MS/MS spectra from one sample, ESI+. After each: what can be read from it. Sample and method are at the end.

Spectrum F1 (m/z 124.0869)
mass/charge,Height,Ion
124.087,100,C6H10N3+ precursor
96.045,26,
83.061,22,C4H7N2+ (loss of C2H3N)
69.045,22,C3H5N2+ (loss of C3H5N)
81.045,19,C4H5N2+ (loss of C2H5N)
97.008,17,
80.050,17,C5H6N+ (loss of CH4N2)
112.040,15,
54.035,13,C3H4N+ (loss of C3H6N2)
107.061,10,C6H7N2+ (loss of NH3)
Call: Ion formula C6H10N3+; adduct and structure open. Estimated probability 0.99. Retention 4 s.

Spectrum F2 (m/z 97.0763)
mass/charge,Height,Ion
97.076,100,C5H9N2+ precursor
69.045,46,C3H5N2+ (loss of C2H4)
56.050,41,C3H6N+ (loss of C2H3N)
80.050,19,C5H6N+ (loss of NH3)
69.034,18,
78.998,14,
80.014,13,
60.987,11,
55.055,8,C4H7+ (loss of CH2N2)
79.055,8,
Call: Ion formula probably C5H9N2+. Estimated probability 0.85. Retention 13 s.

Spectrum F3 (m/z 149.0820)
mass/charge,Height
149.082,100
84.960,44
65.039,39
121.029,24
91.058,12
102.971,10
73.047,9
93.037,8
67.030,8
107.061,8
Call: Likely formula C7H8N4 ([M+H]+, ion C7H9N4+). Retention 23 s.

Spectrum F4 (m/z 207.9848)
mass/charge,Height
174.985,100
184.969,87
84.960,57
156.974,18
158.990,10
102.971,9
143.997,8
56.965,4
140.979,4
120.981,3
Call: Likely inorganic or metal-containing ion. Estimated probability 0.80. Retention 66 s.

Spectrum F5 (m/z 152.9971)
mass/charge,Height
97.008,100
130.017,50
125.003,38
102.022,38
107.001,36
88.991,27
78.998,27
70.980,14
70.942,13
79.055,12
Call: Reads as aluminium adduct ion (AlC3H5NO3Na+). Estimated probability 0.57. Retention 66 s.

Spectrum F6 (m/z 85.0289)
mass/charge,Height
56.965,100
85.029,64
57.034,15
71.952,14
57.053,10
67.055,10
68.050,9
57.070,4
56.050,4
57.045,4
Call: Likely formula C4H4O2 ([M+H]+, ion C4H5O2+). Retention 68 s.

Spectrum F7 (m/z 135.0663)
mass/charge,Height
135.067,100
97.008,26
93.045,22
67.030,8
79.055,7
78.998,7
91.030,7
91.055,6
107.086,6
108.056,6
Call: Likely formula C6H6N4 ([M+H]+, ion C6H7N4+). Retention 69 s.

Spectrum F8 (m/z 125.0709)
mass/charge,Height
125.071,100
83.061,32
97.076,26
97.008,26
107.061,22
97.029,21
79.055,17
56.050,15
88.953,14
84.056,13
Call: Ion formula probably C6H9N2O+. Retention 94 s.

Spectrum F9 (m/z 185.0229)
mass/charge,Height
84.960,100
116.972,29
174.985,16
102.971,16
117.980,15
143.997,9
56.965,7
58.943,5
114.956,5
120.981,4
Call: Likely inorganic or metal-containing ion. Estimated probability 0.80. Retention 103 s.

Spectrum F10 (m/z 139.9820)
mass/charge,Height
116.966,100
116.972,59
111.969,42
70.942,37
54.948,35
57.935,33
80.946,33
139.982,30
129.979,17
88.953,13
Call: Likely inorganic or metal-containing ion. Estimated probability 0.80. Retention 104 s.

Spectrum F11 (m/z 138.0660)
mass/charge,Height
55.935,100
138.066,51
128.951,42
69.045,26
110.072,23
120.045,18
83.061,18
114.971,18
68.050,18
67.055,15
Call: Ion formula C6H8N3O+; adduct and structure open. This scan alone may not settle the call. Retention 116 s.

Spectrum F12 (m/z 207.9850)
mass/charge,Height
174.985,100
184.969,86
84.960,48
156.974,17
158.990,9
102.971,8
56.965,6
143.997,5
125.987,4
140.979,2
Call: Likely inorganic or metal-containing ion. Estimated probability 0.80. Retention 116 s.

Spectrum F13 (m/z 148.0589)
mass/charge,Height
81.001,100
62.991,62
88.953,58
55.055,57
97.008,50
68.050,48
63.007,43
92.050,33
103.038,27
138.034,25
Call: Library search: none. No formula scored well. Mass differences fit CH3NO to 103.038. Retention 122 s.

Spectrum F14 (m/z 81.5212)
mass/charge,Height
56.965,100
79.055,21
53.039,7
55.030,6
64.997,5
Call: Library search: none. No formula scored well. Retention 127 s.

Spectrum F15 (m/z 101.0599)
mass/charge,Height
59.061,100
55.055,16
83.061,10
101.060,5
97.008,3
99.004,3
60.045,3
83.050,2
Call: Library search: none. No formula scored well. Mass differences fit CH2O2 to 55.055. By mass alone: 59.061 C2H7N2+, 55.055 C4H7+. Retention 135 s.

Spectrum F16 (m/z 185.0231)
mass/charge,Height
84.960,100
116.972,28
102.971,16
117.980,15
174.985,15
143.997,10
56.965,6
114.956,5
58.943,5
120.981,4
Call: Likely inorganic or metal-containing ion. Estimated probability 0.80. Retention 137 s.

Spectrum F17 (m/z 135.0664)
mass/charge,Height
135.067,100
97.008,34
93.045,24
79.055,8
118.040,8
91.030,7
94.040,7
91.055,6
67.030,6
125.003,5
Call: Likely formula C6H6N4 ([M+H]+, ion C6H7N4+). Retention 137 s.

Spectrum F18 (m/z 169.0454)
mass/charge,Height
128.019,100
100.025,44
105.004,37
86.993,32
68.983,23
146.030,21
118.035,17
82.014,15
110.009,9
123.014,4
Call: Reads as magnesium adduct ion (MgC5H9N2O3+). Estimated probability 0.85. Retention 156 s.

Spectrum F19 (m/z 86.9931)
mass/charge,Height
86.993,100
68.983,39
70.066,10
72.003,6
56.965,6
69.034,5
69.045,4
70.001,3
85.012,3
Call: Likely inorganic or metal-containing ion. Estimated probability 0.80. Retention 158 s.

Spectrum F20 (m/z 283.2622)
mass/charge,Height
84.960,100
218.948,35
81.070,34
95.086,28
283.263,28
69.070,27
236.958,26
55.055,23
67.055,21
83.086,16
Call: Ion formula C18H35O2+; adduct and structure open. This scan alone may not settle the call. Retention 158 s.

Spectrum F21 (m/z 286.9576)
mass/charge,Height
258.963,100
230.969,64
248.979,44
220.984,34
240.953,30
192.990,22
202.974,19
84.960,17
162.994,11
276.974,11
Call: Likely inorganic or metal-containing ion. Estimated probability 0.80. Retention 170 s.

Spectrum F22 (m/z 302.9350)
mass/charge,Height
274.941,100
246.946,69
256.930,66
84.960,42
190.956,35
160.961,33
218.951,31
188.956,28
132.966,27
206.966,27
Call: Likely inorganic or metal-containing ion. Estimated probability 0.80. Retention 170 s.

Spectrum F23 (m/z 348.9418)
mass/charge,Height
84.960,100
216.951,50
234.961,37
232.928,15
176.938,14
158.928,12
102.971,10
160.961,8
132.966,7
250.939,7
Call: Likely inorganic or metal-containing ion. Estimated probability 0.80. Retention 175 s.

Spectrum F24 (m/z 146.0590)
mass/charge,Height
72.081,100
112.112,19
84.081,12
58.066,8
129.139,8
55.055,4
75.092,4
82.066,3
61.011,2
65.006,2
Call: Ion formula probably C9H8NO+. This scan alone may not settle the call. Much of the strong signal is not assigned to this ion. Retention 178 s.

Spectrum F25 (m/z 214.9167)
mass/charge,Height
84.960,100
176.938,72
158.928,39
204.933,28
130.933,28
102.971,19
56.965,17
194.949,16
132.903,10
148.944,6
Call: Likely inorganic or metal-containing ion. Estimated probability 0.80. Retention 178 s.

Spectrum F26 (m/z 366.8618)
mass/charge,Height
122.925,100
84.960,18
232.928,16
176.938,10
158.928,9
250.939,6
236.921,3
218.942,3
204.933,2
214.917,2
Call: Likely inorganic or metal-containing ion. Estimated probability 0.80. Retention 178 s.

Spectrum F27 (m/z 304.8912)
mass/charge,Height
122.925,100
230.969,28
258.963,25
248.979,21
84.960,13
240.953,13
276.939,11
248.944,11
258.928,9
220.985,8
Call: Likely inorganic or metal-containing ion. Estimated probability 0.80. Retention 178 s.

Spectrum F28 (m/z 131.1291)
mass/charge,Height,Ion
72.081,100,C4H10N+ (loss of CH5N3)
60.056,26,
114.103,15,C5H12N3+ (loss of NH3)
131.129,6,C5H15N4+ precursor
97.076,5,
Call: Likely Agmatine, N=C(N)NCCCCN or a close isomer (C5H14N4, [M+H]+). Likely class: Organonitrogen compounds. Estimated probability 0.87. Retention 180 s.
Chance of each structure for C5H14N4 [M+H]+: Agmatine, N=C(N)NCCCCN 47% | none of these 53%

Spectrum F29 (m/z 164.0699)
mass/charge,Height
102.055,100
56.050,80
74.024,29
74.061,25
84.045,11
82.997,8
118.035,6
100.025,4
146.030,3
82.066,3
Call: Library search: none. Formula candidates: C9H10NO2+ (67% of fragment height). If C9H10NO2+: fragment formulas: 84.045 C4H6NO+, 74.024 C2H4NO2+, 56.050 C3H6N+. Retention 185 s.

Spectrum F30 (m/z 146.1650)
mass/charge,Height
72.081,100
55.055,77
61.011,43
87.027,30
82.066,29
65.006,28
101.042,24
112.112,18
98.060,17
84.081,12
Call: Likely spermidine, NCCCCNCCCN or a close isomer (C7H19N3, [M+H]+). Retention 186 s.

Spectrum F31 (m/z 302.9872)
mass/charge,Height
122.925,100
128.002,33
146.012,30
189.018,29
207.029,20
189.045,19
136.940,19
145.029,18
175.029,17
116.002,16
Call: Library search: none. No formula scored well. Mass differences fit C6H12O6 to 122.925. Retention 186 s.

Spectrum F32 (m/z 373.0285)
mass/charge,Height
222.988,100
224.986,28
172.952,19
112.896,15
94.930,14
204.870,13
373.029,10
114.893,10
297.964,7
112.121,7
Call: Likely inorganic or metal-containing ion. Estimated probability 0.80. Retention 188 s.

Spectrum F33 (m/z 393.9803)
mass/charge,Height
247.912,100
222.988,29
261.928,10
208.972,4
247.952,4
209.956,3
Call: Likely inorganic or metal-containing ion. Estimated probability 0.80. Retention 188 s.

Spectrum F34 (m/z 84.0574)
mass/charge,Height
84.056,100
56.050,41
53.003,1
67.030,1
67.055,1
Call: Likely formula C3H5N3 ([M+H]+, ion C3H6N3+). Retention 196 s.

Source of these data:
Species: Arabidopsis thaliana
MS platform: Q Exactive
Sample metadata: treatment: wounding; genotype: sulfotransferase 2a mutant; material: leaves; extract: methanol-water (1:1); setting: ambient light; time: 1 h after wounding; method: C18 reverse phase, positive ESI, Q Exactive
Dataset: Athaliana WT mutant 0-6h positive mode
